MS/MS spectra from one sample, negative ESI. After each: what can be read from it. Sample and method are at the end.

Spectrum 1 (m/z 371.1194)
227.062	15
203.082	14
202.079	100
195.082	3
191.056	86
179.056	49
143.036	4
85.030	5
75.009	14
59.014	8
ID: Tentative composition C13H23O12-. (p = 0.88). RT = 2.1 min Energy setting: 40.
Peak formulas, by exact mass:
- 59.014 C2H3O2-
- 75.009 C2H3O3-
- 85.030 C4H5O2-
- 179.056 C6H11O6- (C7H12O6 lost)
- 191.056 C7H11O6- (C6H12O6 lost)

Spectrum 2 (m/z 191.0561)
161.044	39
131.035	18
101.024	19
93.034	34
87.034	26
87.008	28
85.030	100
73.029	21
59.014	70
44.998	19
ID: The ion is C7H11O6-. This scan alone may not settle the call. (p = 0.97). RT = 2.0 min Energy setting: 40.
Peak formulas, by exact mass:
- 44.998 CHO2- (C6H10O4 lost)
- 59.014 C2H3O2- (C5H8O4 lost)
- 73.029 C3H5O2- (C4H6O4 lost)
- 85.030 C4H5O2- (C3H6O4 lost)
- 87.008 C3H3O3- (C4H8O3 lost)
- 93.034 C6H5O- (CH6O5 lost)
- 101.024 C4H5O3- (C3H6O3 lost)
- 131.035 C5H7O4- (C2H4O2 lost)

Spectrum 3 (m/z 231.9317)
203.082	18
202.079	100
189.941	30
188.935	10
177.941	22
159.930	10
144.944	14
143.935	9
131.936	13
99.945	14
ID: Reads as inorganic or metal-containing ion. (p = 0.80). RT = 2.0 min Energy setting: 40.

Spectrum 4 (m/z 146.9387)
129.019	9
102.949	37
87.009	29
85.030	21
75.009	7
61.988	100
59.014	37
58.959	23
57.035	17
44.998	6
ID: Mass differences fit CO2 to 102.949. The spectrum may be mixed. RT = 2.2 min Energy setting: 40.

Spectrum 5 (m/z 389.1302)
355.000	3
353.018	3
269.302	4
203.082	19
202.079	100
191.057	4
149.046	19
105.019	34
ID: Tentative composition C13H25O13-. This ion alone may not settle the call. Much of the strong signal is not assigned to this ion. RT = 2.0 min Energy setting: 40.

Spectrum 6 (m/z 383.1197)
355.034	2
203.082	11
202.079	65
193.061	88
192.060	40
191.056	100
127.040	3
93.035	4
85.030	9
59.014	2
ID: The ion is C14H23O12-. Much of the strong signal is not assigned to this ion. RT = 2.1 min Energy setting: 40.

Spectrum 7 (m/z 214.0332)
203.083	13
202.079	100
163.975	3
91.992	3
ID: Tentative composition C6H9NNaO6-. This ion alone may not settle the call. Much of the strong signal is not assigned to this ion. RT = 2.2 min Energy setting: 40.

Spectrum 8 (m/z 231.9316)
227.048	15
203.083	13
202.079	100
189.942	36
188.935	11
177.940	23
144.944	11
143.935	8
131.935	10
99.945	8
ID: Reads as inorganic or metal-containing ion. (p = 0.80). RT = 2.1 min Energy setting: 40.

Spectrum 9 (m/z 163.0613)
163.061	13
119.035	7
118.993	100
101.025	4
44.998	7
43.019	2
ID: The ion is C6H11O5-. Much of the strong signal is not assigned to this ion. The spectrum may be mixed. RT = 2.2 min Energy setting: 40.

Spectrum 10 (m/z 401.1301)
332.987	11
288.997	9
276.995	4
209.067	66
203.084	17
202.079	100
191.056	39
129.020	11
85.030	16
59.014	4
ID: The ion is C14H25O13-. This ion alone may not settle the call. (p = 0.96). RT = 2.1 min Energy setting: 40.
Peak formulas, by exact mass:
- 85.030 C4H5O2-
- 129.020 C5H5O4-
- 191.056 C7H11O6-
- 209.067 C7H13O7- (C7H12O6 lost)

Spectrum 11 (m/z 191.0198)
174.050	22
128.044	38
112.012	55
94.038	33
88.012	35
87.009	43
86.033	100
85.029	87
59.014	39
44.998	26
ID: C6H7O7-; most likely C6H8O7 as [M-H]-. No structure assigned. Much of the strong signal is not assigned to this ion. The spectrum may be mixed. RT = 2.1 min Energy setting: 40.

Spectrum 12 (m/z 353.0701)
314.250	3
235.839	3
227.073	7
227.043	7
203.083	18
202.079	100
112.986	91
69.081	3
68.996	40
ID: The ion is C10H16F3O10-. This ion alone may not settle the call. (p = 0.92). RT = 2.0 min Energy setting: 40.
Peak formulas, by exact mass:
- 68.996 CF3-
- 112.986 C2F3O2-
- 227.073 C8H13F2O5- (C2H3FO5 lost)

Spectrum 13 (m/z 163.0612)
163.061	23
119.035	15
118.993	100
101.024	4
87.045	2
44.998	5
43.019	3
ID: The ion is C6H11O5-. Much of the strong signal is not assigned to this ion. The spectrum may be mixed. RT = 2.1 min Energy setting: 40.

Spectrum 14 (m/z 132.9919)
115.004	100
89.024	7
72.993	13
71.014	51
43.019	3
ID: By mass alone: 71.014 C3H3O2-. The spectrum may be mixed. RT = 2.1 min Energy setting: 40.

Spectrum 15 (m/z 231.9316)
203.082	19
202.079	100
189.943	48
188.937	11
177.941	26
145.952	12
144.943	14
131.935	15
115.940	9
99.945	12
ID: Reads as inorganic or metal-containing ion. (p = 0.80). RT = 2.2 min Energy setting: 40.

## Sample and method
Acquired on: Thermo Orbitrap Exploris 240
Run type: pooled QC
Sample: chromatography: HILIC; Acquity BEH (50 mm length × 2.1 mm i.d. 1.7 µm particle size); tissue factor: Pooled Sample; material: Plant
Title: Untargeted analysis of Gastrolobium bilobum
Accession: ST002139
